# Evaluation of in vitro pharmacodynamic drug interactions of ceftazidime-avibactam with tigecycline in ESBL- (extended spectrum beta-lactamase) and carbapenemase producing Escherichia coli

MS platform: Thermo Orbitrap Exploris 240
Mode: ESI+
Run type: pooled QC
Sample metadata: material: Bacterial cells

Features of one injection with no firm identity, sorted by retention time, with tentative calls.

dict(spectrum="F1", precursor_mz=133.0316, rt_seconds=998, collision_energy=50, mz_values=[44.9793, 57.0335, 58.9948, 61.0106, 74.9898, 85.0106, 85.0285, 87.0262, 87.0994, 133.0318], intensity_values=[297, 129, 112, 945, 76, 78, 111, 999, 331, 303], ann=["CHS+ (loss of C4H8O2)", "C3H5O+ (loss of C2H4OS)", "C2H3S+ (loss of C3H6O2)", "C2H5S+ (loss of C3H4O2)", "C2H3OS+ (loss of C3H6O)", "C4H5S+ (loss of CH4O2)", "C4H5O2+ (loss of CH4S)", "C4H7S+ (loss of CH2O2)", "", "C5H9O2S+ precursor"])
ID: Likely formula C5H8O2S ([M+H]+, ion C5H9O2S+). Estimated probability 0.73.
Chance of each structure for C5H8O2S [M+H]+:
- 3-methylsulfanyloxolan-2-one, CSC1CCOC1=O (0.19)
- other (0.81)

dict(spectrum="F2", precursor_mz=129.1021, rt_seconds=998, collision_energy=50, mz_values=[46.8568, 60.5210, 84.0807, 95.0618, 124.2938, 129.1023], intensity_values=[54, 55, 999, 47, 55, 107], ann=["", "", "C5H10N+ (loss of CH3NO)", "", "", "C6H13N2O+ precursor"])
ID: Likely formula C6H12N2O ([M+H]+, ion C6H13N2O+). Class: Carboxylic acids and derivatives. A better scan would help confirm this. Estimated probability 0.79.
Chance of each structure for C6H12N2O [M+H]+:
- NC1CCCCNC1=O (0.29)
- other (0.71)

dict(spectrum="F3", precursor_mz=265.1545, rt_seconds=998, collision_energy=50, mz_values=[70.0651, 72.0808, 84.0806, 112.1124, 120.0806, 129.1387, 191.1542, 201.0218], intensity_values=[236, 408, 999, 476, 965, 258, 191, 154], ann=["C4H8N+", "C4H10N+", "C5H10N+", "C7H14N+", "C8H10N+", "C7H17N2+", "C12H19N2+ (loss of C2H2O3)", ""])
ID: Likely formula C14H20N2O3 ([M+H]+, ion C14H21N2O3+). Estimated probability 0.73. The spectrum may be mixed.

dict(spectrum="F4", precursor_mz=244.1652, rt_seconds=998, collision_energy=50, mz_values=[51.7015, 70.0650, 74.1579, 84.0807, 94.5312, 109.2339, 168.2118, 228.4103], intensity_values=[121, 999, 155, 357, 129, 125, 135, 622], ann=["", "C4H8N+", "", "C5H10N+", "", "", "", ""])
ID: Likely formula C11H21N3O3 ([M+H]+, ion C11H22N3O3+). Estimated probability 0.72.
Chance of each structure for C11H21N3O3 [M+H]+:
- prolyllysine, NCCCCC(NC(=O)C1CCCN1)C(=O)O (0.44)
- other (0.56)

dict(spectrum="F5", precursor_mz=284.1713, charge_state="1+", rt_seconds=998, collision_energy=50, mz_values=[83.0603, 84.0807, 93.0446, 110.0712, 129.1024, 130.0863, 147.1125, 156.0767, 266.1615, 284.1714], intensity_values=[85, 86, 62, 999, 48, 24, 22, 73, 30, 30], ann=["C4H7N2+", "C5H10N+", "C5H5N2+", "C5H8N3+", "C6H13N2O+", "", "", "C6H10N3O2+", "", "C12H22N5O3+ precursor"])
ID: Tentatively Histidinyl-Lysine, NCCCCC(NC(=O)C(N)Cc1c[nH]cn1)C(=O)O or a related isomer (C12H21N5O3, [M+H]+). Estimated probability 0.51.
Chance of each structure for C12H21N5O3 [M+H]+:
- Histidinyl-Lysine, NCCCCC(NC(=O)C(N)Cc1c[nH]cn1)C(=O)O (0.33)
- lysylhistidine, NCCCCC(N)C(=O)NC(Cc1cnc[nH]1)C(=O)O (0.14)
- other (0.53)

dict(spectrum="F6", precursor_mz=74.0599, rt_seconds=998, collision_energy=50, mz_values=[46.0650, 50.3713, 56.0494, 57.0333, 65.4450, 74.0599], intensity_values=[92, 52, 961, 481, 52, 999], ann=["C2H8N+ (loss of CO)", "", "C3H6N+ (loss of H2O)", "C3H5O+ (loss of NH3)", "", "C3H8NO+ precursor"])
ID: Likely formula C3H7NO ([M+H]+, ion C3H8NO+). Estimated probability 0.89.
Chance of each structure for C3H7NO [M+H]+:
- Aminoacetone, CC(=O)CN (0.39)
- Propanamide, CCC(N)=O (0.09)
- 2-aminoprop-2-en-1-ol, C=C(N)CO (0.03)
- other (0.49)

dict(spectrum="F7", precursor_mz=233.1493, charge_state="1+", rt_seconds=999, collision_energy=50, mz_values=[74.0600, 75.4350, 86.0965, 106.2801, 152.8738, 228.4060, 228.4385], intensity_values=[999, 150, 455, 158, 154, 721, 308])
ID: Likely formula C10H20N2O4 ([M+H]+, ion C10H21N2O4+). Some main peaks are unassigned, so the spectrum may be mixed.

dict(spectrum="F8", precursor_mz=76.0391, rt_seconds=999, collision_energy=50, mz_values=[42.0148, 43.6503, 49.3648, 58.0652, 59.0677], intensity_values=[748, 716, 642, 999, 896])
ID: Ion formula probably C2H6NO2+. Some main peaks are unassigned, so the spectrum may be mixed.

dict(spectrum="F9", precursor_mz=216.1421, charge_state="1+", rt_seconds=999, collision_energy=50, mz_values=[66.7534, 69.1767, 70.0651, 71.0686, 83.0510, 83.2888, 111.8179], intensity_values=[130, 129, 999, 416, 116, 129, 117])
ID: Composition C10H19N2O3+; not identified further. What was isolated is the M+1 isotope of that ion.

dict(spectrum="F10", precursor_mz=413.2141, charge_state="1+", rt_seconds=999, collision_energy=50, mz_values=[70.0651, 83.0602, 84.0807, 93.0448, 110.0712, 129.1019, 248.1516, 259.1276, 266.1611, 276.1581], intensity_values=[23, 93, 324, 81, 999, 144, 22, 22, 32, 43], ann=["", "C4H7N2+", "C5H10N+", "C5H5N2+", "C5H8N3+", "C6H13N2O+", "", "", "", ""])
ID: Tentatively NCCCCC(NC(=O)C(N)Cc1cnc[nH]1)C(=O)NC(CCC(=O)O)C(=O)O or a related isomer (C17H28N6O6, [M+H]+). Class: Polypeptides. Estimated probability 0.60.
Chance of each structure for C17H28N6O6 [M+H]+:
- NCCCCC(NC(=O)C(N)Cc1cnc[nH]1)C(=O)NC(CCC(=O)O)C(=O)O (0.60)
- other (0.40)

dict(spectrum="F11", precursor_mz=90.0548, charge_state="1+", rt_seconds=999, collision_energy=50, mz_values=[44.0494, 46.7691, 70.1671, 72.0809, 90.0549], intensity_values=[999, 20, 25, 33, 36], ann=["C2H6N+ (loss of CH2O2)", "", "", "", "C3H8NO2+ precursor"])
ID: [M+H]+ of C3H7NO2; best candidate, uncertain: Alanine, CC(N)C(=O)O. Class: Carboxylic acids and derivatives. Estimated probability 0.51.
Chance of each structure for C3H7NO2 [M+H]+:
- Alanine, CC(N)C(=O)O (0.51)
- Sarcosine, CNCC(=O)O (0.13)
- other (0.36)

dict(spectrum="F12", precursor_mz=263.1387, rt_seconds=1000, collision_energy=50, mz_values=[62.2890, 70.0650, 70.6821, 149.2588, 205.6346, 228.4169, 238.0089], intensity_values=[37, 999, 35, 34, 36, 316, 34], ann=["", "C4H8N+", "", "", "", "", ""])
ID: Likely formula C14H18N2O3 ([M+H]+, ion C14H19N2O3+). A better scan would help confirm this. Estimated probability 0.82.

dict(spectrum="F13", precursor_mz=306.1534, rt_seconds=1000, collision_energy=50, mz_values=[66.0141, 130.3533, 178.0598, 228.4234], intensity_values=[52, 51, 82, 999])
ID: Composition C12H21N5NaO3+; not identified further. Another ion of the same compound would help confirm this. Some main peaks are unassigned, so the spectrum may be mixed.

dict(spectrum="F14", precursor_mz=70.0650, charge_state="1+", rt_seconds=1001, collision_energy=50, mz_values=[41.0385, 43.0541, 68.0494, 70.0650], intensity_values=[6, 10, 7, 999], ann=["C3H5+ (loss of CH3N)", "C3H7+ (loss of HCN)", "", "C4H8N+ precursor"])
ID: Composition C4H8N+; not identified further. Possibly formed in the source. Estimated probability 0.99.

dict(spectrum="F15", precursor_mz=106.0497, rt_seconds=1001, collision_energy=50, mz_values=[56.0497, 60.0443, 61.9977, 88.0529], intensity_values=[104, 999, 84, 96], ann=["", "C2H6NO+ (loss of CH2O2)", "", ""])
ID: Likely formula C3H7NO3 ([M+H]+, ion C3H8NO3+). Estimated probability 0.89.
Chance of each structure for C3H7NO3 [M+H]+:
- SERINE, NC(CO)C(=O)O (0.43)
- other (0.57)

dict(spectrum="F16", precursor_mz=260.1967, charge_state="1+", rt_seconds=1001, collision_energy=50, mz_values=[71.7782, 84.0807, 86.0967, 104.2758, 144.5716, 159.5039, 174.4310, 228.4038, 228.4347], intensity_values=[83, 999, 235, 90, 100, 96, 102, 384, 254], ann=["", "C5H10N+", "C5H12N+", "", "", "", "", "", ""])
ID: Likely formula C12H25N3O3 ([M+H]+, ion C12H26N3O3+). Estimated probability 0.97.

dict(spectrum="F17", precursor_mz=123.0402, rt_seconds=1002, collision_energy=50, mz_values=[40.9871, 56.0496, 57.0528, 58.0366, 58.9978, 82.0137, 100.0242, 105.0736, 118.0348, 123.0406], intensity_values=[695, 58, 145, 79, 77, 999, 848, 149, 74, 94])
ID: Probably not a sample metabolite as such: magnesium adduct ion, MgC4H7N2O+. Estimated probability 0.83. The spectrum may be mixed.

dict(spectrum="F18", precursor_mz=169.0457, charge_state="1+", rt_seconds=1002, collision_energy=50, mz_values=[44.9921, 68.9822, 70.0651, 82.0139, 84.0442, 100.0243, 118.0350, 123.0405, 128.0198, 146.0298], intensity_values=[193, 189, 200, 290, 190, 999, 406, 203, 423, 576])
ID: Probably not a sample metabolite as such: magnesium adduct ion, MgC5H9N2O3+. Estimated probability 0.91.

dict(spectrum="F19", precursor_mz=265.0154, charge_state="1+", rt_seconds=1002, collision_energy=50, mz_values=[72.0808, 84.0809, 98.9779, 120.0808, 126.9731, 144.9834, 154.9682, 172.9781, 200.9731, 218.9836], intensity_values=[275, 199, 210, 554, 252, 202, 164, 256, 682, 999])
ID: Likely inorganic or metal-containing ion. Estimated probability 0.80.

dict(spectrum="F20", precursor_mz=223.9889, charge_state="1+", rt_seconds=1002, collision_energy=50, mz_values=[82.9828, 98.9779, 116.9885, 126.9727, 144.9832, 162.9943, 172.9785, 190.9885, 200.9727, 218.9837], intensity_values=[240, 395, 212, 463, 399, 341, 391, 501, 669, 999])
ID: Likely inorganic or metal-containing ion. Estimated probability 0.80.

dict(spectrum="F21", precursor_mz=60.0443, rt_seconds=1002, collision_energy=50, mz_values=[42.0337, 43.0178, 49.7177, 60.0443], intensity_values=[148, 405, 26, 999], ann=["C2H4N+ (loss of H2O)", "C2H3O+ (loss of NH3)", "", "C2H6NO+ precursor"])
ID: Tentatively Acetamide, CC(N)=O or a related isomer (C2H5NO, [M+H]+). Estimated probability 0.52.
Chance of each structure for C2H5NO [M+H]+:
- Acetamide, CC(N)=O (0.48)
- other (0.52)

dict(spectrum="F22", precursor_mz=74.0599, rt_seconds=1003, collision_energy=50, mz_values=[46.0650, 50.2256, 54.9494, 56.0494, 57.0333, 57.5316, 69.3934, 74.0599], intensity_values=[86, 55, 57, 978, 569, 58, 56, 999], ann=["C2H8N+ (loss of CO)", "", "", "C3H6N+ (loss of H2O)", "C3H5O+ (loss of NH3)", "", "", "C3H8NO+ precursor"])
ID: Likely formula C3H7NO ([M+H]+, ion C3H8NO+). Estimated probability 0.89.
Chance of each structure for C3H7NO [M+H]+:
- Aminoacetone, CC(=O)CN (0.39)
- Propanamide, CCC(N)=O (0.09)
- 2-aminoprop-2-en-1-ol, C=C(N)CO (0.03)
- other (0.49)

dict(spectrum="F23", precursor_mz=115.0865, rt_seconds=1003, collision_energy=50, mz_values=[62.6459, 70.0650, 85.4019, 115.0867], intensity_values=[28, 999, 25, 90], ann=["", "C4H8N+ (loss of CH3NO)", "", "C5H11N2O+ precursor"])
ID: Composition C5H11N2O+; not identified further. A better scan would help confirm this. Estimated probability 0.98.
Chance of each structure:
- 3-aminopiperidin-2-one, NC1CCCNC1=O as [M+H]+ (0.31)
- Ornithine, NCCCC(N)C(=O)O as [M+H-H2O]+ (0.25)
- prolinamide, NC(=O)C1CCCN1 as [M+H]+ (0.06)
- other (0.38)

dict(spectrum="F24", precursor_mz=84.0806, rt_seconds=1003, collision_energy=50, mz_values=[52.4237, 56.0493, 60.3557, 82.3320, 84.0806], intensity_values=[17, 228, 19, 21, 999], ann=["", "C3H6N+ (loss of C2H4)", "", "", "C5H10N+ precursor"])
ID: Likely formula C5H9N ([M+H]+, ion C5H10N+). A better scan would help confirm this. Estimated probability 0.82.
Chance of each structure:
- Pentanenitrile, CCCCC#N as [M+H]+ (0.17)
- Prolinol, OCC1CCCN1 as [M+H-H2O]+ (0.03)
- other (0.80)

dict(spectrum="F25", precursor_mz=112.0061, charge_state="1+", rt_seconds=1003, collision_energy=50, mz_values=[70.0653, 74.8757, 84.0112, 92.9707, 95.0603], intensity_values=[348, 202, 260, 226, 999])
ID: Ion formula probably CH6NO3S+. Some main peaks are unassigned, so the spectrum may be mixed.

dict(spectrum="F26", precursor_mz=203.1389, charge_state="1+", rt_seconds=1003, collision_energy=50, mz_values=[86.0964, 111.1000, 112.1119], intensity_values=[999, 530, 641], ann=["C5H12N+", "", "C7H14N+ (loss of C2H5NO3)"])
ID: Ion formula probably C9H19N2O3+. Estimated probability 0.89.
Chance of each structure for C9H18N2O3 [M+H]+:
- Leu-ala, CC(C)CC(N)C(=O)NC(C)C(=O)O (0.14)
- Ala-Ile, CCC(C)C(NC(=O)C(C)N)C(=O)O (0.04)
- other (0.82)

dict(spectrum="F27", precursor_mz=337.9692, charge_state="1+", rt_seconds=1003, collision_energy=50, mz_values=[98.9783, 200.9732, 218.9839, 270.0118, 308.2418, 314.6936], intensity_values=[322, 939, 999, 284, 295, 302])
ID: Likely inorganic or metal-containing ion. Estimated probability 0.65.

dict(spectrum="F28", precursor_mz=103.1228, rt_seconds=1004, collision_energy=50, mz_values=[41.3969, 49.2891, 77.0386, 86.0963, 89.4691], intensity_values=[107, 111, 145, 999, 107], ann=["", "", "", "C5H12N+ (loss of NH3)", ""])
ID: Likely Cadaverine, NCCCCCN (C5H14N2, [M+H]+). Estimated probability 0.86.
Chance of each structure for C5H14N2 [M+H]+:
- Cadaverine, NCCCCCN (0.86)
- other (0.14)

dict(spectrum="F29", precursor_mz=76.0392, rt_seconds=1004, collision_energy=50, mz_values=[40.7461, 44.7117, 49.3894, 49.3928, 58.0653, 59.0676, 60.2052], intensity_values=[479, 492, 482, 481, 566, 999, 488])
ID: Ion formula probably C2H6NO2+. Some main peaks are unassigned, so the spectrum may be mixed.

dict(spectrum="F30", precursor_mz=263.1387, rt_seconds=1005, collision_energy=50, mz_values=[57.0859, 63.1733, 66.0190, 70.0650, 81.8410, 228.3996, 228.4319], intensity_values=[45, 50, 47, 999, 43, 206, 306], ann=["", "", "", "C4H8N+", "", "", ""])
ID: Likely formula C14H18N2O3 ([M+H]+, ion C14H19N2O3+). Estimated probability 0.73.
